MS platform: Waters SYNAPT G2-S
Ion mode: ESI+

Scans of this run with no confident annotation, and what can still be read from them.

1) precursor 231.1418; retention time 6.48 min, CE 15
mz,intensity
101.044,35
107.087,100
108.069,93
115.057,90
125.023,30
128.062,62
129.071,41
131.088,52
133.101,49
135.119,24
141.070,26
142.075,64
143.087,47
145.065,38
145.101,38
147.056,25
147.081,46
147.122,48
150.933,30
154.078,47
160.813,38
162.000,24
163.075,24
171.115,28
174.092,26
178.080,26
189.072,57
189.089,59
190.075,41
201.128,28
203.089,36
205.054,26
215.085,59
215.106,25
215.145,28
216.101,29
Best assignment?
Unassigned.

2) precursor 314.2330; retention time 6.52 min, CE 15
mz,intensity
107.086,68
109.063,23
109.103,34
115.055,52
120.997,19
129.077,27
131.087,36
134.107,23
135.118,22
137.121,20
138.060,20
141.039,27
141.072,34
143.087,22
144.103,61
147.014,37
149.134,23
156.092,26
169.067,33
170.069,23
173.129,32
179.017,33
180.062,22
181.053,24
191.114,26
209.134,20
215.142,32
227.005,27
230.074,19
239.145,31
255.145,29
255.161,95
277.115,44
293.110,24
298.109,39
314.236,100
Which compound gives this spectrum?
Ion formula C17H32NO4+; adduct and structure open. This scan alone may not settle the call. Some main peaks are unassigned, so the spectrum may be mixed.

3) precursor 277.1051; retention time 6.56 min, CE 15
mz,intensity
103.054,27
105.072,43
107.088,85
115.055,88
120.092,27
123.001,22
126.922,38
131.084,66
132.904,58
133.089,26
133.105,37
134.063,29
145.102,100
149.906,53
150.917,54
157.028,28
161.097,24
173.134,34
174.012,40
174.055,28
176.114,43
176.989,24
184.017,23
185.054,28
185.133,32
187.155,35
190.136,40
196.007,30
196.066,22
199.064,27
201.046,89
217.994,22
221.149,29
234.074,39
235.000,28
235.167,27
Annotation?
Ion formula C15H17O5+; adduct and structure open. This scan alone may not settle the call. Some main peaks are unassigned, so the spectrum may be mixed.
